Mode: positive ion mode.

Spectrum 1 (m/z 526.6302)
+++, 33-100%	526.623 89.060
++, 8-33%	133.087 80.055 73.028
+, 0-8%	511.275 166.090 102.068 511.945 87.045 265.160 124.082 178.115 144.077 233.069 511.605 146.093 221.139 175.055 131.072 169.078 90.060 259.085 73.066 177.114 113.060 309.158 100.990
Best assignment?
No confident match or formula. Eluted at 12.3 min.

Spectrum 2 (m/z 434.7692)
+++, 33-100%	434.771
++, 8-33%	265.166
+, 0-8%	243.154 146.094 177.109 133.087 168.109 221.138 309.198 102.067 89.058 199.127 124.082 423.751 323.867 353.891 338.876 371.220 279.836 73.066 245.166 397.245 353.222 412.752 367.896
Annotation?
Unknown. Eluted at 12.7 min.

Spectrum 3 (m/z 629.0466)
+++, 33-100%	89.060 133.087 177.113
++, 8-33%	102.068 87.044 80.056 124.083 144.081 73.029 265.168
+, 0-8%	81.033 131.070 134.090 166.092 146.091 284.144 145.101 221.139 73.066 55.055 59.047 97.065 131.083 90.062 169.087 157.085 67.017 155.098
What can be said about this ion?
Unknown. Eluted at 12.8 min.

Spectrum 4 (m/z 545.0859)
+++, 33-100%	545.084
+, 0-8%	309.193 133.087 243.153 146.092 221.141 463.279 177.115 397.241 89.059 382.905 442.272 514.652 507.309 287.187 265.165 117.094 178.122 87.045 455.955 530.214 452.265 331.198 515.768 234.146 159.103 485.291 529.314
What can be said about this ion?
Not annotated. Eluted at 13.1 min.

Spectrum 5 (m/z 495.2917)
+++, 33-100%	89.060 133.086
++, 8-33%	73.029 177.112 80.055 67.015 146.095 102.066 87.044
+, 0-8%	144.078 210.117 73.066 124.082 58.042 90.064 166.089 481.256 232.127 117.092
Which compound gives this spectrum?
No confident match or formula. Eluted at 12.8 min.

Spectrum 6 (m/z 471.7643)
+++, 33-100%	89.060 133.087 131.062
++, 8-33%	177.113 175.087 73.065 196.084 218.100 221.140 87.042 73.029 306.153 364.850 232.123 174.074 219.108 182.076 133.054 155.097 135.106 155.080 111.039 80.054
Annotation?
No confident match or formula. Eluted at 12.7 min.

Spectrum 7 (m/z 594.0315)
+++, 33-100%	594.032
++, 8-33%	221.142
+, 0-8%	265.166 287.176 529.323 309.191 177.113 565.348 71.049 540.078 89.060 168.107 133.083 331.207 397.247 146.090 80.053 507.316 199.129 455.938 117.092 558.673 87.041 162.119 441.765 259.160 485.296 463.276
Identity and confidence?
Not annotated. Eluted at 12.7 min.

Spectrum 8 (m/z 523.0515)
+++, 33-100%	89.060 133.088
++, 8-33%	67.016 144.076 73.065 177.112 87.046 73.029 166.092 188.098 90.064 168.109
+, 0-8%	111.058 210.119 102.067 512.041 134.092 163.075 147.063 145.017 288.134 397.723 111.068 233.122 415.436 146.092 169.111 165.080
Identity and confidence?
Unassigned. Eluted at 12.9 min.

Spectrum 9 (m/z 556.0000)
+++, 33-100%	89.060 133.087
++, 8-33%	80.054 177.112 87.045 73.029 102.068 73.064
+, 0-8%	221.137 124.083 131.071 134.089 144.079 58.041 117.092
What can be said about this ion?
Not annotated. Eluted at 12.4 min.

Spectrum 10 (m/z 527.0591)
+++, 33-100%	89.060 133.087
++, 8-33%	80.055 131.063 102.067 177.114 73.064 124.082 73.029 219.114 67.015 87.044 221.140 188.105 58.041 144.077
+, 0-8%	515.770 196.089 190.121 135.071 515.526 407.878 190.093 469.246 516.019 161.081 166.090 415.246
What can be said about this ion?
Not annotated. Eluted at 13.0 min.

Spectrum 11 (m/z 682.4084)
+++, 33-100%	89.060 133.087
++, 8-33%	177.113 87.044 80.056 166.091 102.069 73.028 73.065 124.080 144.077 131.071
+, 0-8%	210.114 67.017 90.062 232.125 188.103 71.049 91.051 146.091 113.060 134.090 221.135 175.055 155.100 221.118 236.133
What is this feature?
Unknown. Eluted at 12.9 min.

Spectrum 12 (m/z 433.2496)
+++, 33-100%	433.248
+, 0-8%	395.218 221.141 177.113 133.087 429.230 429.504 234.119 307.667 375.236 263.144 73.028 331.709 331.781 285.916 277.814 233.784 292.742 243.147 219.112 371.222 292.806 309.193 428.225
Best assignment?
No annotation. Eluted at 12.5 min.

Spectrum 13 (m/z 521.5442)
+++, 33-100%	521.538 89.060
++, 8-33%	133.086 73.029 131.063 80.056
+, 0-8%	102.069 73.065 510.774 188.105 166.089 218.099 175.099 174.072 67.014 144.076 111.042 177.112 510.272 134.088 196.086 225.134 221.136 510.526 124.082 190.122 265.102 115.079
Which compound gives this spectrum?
Unknown. Eluted at 12.9 min.

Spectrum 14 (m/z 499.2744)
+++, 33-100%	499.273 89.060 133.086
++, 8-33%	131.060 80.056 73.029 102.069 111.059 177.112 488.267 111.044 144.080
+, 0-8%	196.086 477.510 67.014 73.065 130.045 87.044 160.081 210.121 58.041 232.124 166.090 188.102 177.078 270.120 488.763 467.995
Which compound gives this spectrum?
No annotation. Eluted at 12.8 min.

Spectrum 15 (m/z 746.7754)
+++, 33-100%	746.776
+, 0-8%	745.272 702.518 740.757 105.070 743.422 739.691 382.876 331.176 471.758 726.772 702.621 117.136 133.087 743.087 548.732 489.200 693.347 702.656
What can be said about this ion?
Precursor loses HF to 726.772. Eluted at 13.1 min.

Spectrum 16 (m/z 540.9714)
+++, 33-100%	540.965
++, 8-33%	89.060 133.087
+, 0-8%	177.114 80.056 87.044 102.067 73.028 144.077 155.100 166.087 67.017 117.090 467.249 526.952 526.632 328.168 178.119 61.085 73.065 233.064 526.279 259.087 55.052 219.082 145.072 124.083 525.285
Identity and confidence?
Unknown. Eluted at 12.3 min.

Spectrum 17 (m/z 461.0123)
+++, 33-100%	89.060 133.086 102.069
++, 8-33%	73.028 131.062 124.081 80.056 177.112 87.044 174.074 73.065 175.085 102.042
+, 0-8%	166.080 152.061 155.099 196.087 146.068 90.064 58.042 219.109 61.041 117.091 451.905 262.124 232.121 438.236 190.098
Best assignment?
Not annotated. Eluted at 12.6 min.

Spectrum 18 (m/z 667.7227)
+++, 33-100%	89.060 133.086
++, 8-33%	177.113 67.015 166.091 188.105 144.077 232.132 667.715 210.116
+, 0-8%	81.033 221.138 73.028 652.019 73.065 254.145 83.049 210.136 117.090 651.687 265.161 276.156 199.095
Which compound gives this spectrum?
No annotation. Eluted at 12.8 min.

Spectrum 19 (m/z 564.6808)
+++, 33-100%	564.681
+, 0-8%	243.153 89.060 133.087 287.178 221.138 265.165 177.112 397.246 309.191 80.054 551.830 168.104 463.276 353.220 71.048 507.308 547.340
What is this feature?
No annotation. Eluted at 12.6 min.

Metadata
Sample origin: Mus musculus
Mass spectrometer: 6545 Q-TOF LC/MS
Study design: Bronchoalveolar lavage fluid from mice with or without induced acute respiratory distress syndrome (ARDS) was profiled by untargeted LC-MS/MS. ARDS mice received sham, LPS, or engineered extracellular vesicles (IL4 or IL10) treatments, compared with healthy controls.
Latitude and longitude as deposited: 40.00 N, 83.02 W
Extract: chloroform-methanol-water (1:3:1)
Material: bronchoalveolar lavage fluid
Health: ARDS
Treatment: ARDS, sham treatment
Project: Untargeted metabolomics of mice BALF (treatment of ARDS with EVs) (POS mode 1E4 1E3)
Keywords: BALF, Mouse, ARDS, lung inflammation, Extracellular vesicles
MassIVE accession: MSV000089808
